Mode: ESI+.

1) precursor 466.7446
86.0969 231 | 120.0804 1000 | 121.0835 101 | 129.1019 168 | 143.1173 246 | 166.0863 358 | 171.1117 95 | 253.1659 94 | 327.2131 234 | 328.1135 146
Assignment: Low-mass fragments fit 86.0969 C5H12N+. Retention 249 s.

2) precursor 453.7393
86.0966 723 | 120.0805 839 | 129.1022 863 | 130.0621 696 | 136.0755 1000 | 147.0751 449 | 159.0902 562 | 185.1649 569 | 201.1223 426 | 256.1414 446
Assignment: Low-mass fragments fit 147.0751 C5H11N2O3+, 86.0966 C5H12N+. Retention 250 s.

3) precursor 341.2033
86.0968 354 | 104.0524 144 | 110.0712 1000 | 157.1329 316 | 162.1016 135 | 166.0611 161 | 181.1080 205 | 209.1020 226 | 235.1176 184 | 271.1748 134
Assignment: Low-mass fragments fit 162.1016 C9H12N3+, 86.0968 C5H12N+. Retention 251 s.

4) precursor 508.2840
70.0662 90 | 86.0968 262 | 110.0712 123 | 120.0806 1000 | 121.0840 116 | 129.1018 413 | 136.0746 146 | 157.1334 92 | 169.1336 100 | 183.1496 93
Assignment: Low-mass fragments fit 169.1336 C9H17N2O+, 157.1334 C8H17N2O+, 86.0968 C5H12N+. Retention 251 s.

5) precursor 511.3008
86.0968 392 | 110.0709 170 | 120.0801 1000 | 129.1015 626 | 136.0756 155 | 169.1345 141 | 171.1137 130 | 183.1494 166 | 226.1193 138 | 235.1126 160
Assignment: Low-mass fragments fit 86.0968 C5H12N+. Retention 252 s.

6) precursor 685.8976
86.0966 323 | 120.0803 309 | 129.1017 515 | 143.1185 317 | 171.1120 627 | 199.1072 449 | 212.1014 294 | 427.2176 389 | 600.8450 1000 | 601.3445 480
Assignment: Low-mass fragments fit 143.1185 C7H15N2O+, 86.0966 C5H12N+. Retention 253 s.

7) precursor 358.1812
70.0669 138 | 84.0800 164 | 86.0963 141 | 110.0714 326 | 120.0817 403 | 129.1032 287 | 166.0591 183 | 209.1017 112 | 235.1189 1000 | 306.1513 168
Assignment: Low-mass fragments fit 86.0963 C5H12N+, 84.0800 C5H10N+. Retention 254 s.

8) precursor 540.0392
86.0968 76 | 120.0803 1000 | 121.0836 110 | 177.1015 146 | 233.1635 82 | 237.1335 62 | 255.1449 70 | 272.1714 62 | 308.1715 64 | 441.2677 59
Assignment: Low-mass fragments fit 86.0968 C5H12N+. Retention 254 s.

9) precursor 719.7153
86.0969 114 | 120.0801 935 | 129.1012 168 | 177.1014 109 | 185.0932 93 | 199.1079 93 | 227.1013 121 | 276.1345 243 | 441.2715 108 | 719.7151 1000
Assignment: Low-mass fragments fit 86.0969 C5H12N+. Retention 254 s.

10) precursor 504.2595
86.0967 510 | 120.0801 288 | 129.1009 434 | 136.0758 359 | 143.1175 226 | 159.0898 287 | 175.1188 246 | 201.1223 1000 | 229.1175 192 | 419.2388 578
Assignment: Low-mass fragments fit 136.0758 C8H10NO+, 86.0967 C5H12N+. Retention 255 s.

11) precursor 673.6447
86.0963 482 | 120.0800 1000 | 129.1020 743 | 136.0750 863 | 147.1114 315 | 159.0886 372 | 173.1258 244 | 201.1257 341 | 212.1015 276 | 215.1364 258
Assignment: Ranked ion formulas (unconfirmed): C40H85N2O5+ 0.12. Low-mass fragments fit 147.1114 C6H15N2O2+, 86.0963 C5H12N+. Retention 257 s.

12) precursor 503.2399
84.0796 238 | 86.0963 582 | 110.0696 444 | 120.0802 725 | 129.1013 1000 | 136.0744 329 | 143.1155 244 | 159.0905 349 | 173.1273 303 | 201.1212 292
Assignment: Low-mass fragments fit 159.0905 C10H11N2+, 86.0963 C5H12N+, 84.0796 C5H10N+. Retention 257 s.

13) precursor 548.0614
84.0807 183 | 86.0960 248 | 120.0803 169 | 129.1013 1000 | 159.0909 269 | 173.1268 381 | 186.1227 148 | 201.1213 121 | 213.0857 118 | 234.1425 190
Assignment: Low-mass fragments fit 159.0909 C10H11N2+, 86.0960 C5H12N+, 84.0807 C5H10N+. Retention 257 s.

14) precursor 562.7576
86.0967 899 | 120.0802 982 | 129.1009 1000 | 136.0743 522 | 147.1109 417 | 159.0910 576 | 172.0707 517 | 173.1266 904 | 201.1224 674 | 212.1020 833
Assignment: Low-mass fragments fit 172.0707 C6H10N3O3+, 159.0910 C10H11N2+, 86.0967 C5H12N+. Retention 258 s.

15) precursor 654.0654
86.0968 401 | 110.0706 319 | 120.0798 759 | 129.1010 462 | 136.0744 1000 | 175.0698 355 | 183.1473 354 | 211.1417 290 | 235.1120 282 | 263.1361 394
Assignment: Low-mass fragments fit 110.0706 C5H8N3+, 86.0968 C5H12N+. Retention 258 s.

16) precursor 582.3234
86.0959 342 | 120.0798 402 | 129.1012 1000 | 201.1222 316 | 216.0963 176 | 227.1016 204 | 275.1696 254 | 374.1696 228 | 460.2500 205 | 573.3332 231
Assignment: Low-mass fragments fit 86.0959 C5H12N+. Retention 259 s.

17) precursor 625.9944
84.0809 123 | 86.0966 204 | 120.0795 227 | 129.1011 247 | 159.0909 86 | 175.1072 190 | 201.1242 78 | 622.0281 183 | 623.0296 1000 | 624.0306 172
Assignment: Low-mass fragments fit 159.0909 C10H11N2+, 86.0966 C5H12N+, 84.0809 C5H10N+. Retention 261 s.

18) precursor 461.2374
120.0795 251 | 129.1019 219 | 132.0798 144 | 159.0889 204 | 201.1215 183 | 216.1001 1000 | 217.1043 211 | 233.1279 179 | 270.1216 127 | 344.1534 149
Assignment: Low-mass fragments fit 132.0798 C9H10N+. Retention 263 s.

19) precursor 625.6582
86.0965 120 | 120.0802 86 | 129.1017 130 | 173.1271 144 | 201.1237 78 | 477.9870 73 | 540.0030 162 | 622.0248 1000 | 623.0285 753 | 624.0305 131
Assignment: Low-mass fragments fit 86.0965 C5H12N+. Retention 263 s.

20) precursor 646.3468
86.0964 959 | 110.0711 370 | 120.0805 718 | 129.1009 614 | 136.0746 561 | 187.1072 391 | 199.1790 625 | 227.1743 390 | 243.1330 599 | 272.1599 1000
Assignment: Low-mass fragments fit 86.0964 C5H12N+. Retention 265 s.

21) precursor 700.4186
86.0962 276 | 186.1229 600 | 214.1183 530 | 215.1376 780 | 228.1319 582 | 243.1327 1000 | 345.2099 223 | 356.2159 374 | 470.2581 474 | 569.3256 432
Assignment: Low-mass fragments fit 86.0962 C5H12N+. Retention 265 s.

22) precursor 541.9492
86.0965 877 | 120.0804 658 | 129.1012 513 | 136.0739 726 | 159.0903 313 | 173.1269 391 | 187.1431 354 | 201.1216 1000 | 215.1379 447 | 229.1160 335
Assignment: Low-mass fragments fit 86.0965 C5H12N+. Retention 266 s.

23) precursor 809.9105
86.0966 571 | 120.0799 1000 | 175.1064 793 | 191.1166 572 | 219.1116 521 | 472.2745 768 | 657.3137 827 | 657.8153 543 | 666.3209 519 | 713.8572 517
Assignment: Low-mass fragments fit 86.0966 C5H12N+. Retention 266 s.

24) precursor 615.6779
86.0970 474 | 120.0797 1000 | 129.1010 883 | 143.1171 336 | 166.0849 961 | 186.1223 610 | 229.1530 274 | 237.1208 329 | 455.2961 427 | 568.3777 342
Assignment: Low-mass fragments fit 86.0970 C5H12N+. Retention 267 s.

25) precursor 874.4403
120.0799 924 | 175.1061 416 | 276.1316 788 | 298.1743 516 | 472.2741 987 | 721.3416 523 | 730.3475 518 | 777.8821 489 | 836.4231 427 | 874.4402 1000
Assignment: No confident match or formula. Retention 268 s.

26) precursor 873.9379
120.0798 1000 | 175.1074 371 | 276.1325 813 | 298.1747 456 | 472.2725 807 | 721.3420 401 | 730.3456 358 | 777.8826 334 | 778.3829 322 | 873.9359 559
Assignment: Unknown. Retention 269 s.

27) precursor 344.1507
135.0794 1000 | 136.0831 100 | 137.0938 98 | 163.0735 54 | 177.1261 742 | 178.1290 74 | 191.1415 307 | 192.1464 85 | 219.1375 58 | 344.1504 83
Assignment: Best ion formula, uncertain: C16H26NO5S+. Retention 271 s.
Annotated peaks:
  135.0794 C9H11O+
  177.1261 C12H17O+
  191.1415 C13H19O+
  219.1375 C14H19O2+
  344.1504 precursor

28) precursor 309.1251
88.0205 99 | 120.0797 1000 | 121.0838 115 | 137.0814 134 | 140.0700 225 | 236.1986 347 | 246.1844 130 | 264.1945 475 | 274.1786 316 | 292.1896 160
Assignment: No confident match or formula. Retention 271 s.

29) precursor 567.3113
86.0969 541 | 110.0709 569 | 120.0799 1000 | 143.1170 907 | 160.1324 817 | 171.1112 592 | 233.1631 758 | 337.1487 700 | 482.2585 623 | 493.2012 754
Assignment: Low-mass fragments fit 86.0969 C5H12N+. Retention 272 s.

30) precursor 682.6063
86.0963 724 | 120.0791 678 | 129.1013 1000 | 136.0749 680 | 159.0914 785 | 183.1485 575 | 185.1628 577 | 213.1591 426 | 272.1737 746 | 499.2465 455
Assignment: Low-mass fragments fit 86.0963 C5H12N+. Retention 272 s.

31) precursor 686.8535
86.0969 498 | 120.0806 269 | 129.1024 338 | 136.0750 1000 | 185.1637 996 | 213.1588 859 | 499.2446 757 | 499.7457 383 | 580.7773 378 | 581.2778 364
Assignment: Low-mass fragments fit 86.0969 C5H12N+. Retention 274 s.

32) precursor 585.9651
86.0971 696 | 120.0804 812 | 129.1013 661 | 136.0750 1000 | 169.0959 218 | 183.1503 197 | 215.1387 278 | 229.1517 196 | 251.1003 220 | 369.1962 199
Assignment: Low-mass fragments fit 86.0971 C5H12N+. Retention 274 s.

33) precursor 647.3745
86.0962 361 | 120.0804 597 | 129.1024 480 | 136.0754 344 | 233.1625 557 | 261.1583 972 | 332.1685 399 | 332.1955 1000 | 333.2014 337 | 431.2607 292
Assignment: Low-mass fragments fit 86.0962 C5H12N+. Retention 275 s.

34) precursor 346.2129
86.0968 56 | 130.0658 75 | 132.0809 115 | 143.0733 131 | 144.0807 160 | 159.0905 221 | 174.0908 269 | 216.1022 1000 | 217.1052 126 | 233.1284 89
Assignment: [M+H]+ of C19H27N3O3; a weak lead is CCOC(=O)C(Cc1c[nH]c2ccccc12)NC(=O)C(N)CC(C)C or something close to it. Class: Carboxylic acids and derivatives. Retention 275 s.
Annotated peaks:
  86.0968 C5H12N+
  130.0658 C9H8N+
  132.0809 C9H10N+
  143.0733 C10H9N+•
  144.0807 C10H10N+
  159.0905 C10H11N2+
  174.0908 C11H12NO+
  216.1022 C13H14NO2+
  233.1284 C13H17N2O2+
Structure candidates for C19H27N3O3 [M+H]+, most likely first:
  CCOC(=O)C(Cc1c[nH]c2ccccc12)NC(=O)C(N)CC(C)C: 64%
  CCOC(=O)C(Cc1c[nH]c2ccccc12)NC(=O)C(N)C(C)CC (in silico): 4%
  none of these: 32%

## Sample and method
Source given for the study: food metagenome
MS platform: maXis
Sample: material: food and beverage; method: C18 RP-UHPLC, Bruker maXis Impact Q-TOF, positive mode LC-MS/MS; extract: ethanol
Title: Global Foodomics dataset 3500
